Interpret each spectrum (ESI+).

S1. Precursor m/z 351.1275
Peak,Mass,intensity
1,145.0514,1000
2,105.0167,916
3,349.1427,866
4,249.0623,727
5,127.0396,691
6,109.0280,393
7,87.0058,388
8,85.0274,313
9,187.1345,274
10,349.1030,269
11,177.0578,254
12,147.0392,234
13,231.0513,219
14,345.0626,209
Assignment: Best ion formula, uncertain: C14H23O10+. A better scan would help confirm this. Much of the strong signal is not assigned to this ion. Retention 78 s.

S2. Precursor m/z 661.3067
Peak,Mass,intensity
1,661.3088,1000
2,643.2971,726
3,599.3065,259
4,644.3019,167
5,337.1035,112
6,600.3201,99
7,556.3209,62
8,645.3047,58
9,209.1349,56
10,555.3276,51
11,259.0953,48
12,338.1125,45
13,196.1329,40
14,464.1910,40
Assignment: Losses from the precursor: H2O to 643.2971. Ranked ion formulas (unconfirmed): C36H45N4O6S+ (score 0.08, explains 94%). Retention 85 s.

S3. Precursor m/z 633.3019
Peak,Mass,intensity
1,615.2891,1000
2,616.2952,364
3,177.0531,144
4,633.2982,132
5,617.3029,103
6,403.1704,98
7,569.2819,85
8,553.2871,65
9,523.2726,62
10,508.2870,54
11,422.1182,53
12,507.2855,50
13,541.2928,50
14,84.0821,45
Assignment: Losses from the precursor: H2O to 615.2891. Ranked ion formulas (unconfirmed): C32H45N2O11+ (score 0.27, explains 86%). Retention 88 s.

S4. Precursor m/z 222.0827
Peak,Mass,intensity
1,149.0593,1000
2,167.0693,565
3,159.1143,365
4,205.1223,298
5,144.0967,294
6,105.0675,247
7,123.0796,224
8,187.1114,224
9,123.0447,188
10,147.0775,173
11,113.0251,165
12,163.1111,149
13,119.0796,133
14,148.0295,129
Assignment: Unassigned. Retention 108 s.

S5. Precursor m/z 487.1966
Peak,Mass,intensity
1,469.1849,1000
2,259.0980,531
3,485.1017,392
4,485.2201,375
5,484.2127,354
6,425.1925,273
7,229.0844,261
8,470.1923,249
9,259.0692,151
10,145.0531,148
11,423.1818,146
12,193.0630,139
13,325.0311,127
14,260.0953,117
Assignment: Losses from the precursor: H2O to 469.1849, CH2O2 + H2O to 423.1818. Retention 153 s.

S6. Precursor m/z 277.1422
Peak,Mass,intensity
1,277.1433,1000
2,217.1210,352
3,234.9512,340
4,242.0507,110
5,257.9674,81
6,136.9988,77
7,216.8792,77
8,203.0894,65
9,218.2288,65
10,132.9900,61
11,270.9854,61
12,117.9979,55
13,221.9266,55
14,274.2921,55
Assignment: Losses from the precursor: C2H4O2 to 217.1210. Retention 371 s.

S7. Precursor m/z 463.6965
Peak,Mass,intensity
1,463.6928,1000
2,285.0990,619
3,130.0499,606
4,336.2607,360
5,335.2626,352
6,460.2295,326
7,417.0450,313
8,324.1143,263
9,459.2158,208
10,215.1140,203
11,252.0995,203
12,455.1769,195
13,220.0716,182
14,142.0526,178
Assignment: Low-mass fragments fit 130.0499 C5H8NO3+. Retention 444 s.

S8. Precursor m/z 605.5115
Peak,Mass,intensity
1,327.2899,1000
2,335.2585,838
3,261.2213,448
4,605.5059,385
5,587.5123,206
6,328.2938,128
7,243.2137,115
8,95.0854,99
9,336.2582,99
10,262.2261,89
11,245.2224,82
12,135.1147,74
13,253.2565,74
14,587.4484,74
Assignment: Likely formula C38H68O5 ([M+H]+, ion C38H69O5+). Likely class: Glycerolipids. A better scan would help confirm this. Confidence 0.78. Retention 750 s.

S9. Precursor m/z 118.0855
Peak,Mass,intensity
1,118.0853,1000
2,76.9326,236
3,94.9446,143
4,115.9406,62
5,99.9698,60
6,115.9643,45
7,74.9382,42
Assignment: The ion is C5H12NO2+. A better scan would help confirm this. Retention 878 s.

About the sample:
Organism: Citrus sinensis
Instrument: maXis 4G
Preparation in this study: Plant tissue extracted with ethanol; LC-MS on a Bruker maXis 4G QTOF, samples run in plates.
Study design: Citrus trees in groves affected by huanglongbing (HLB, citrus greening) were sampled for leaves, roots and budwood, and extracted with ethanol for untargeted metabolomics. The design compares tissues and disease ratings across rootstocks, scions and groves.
Sample: hlb disease rating: 3; genotype: rootstock: Swingle; material: Leaf; strain: Hamlin; health: Sick
Study: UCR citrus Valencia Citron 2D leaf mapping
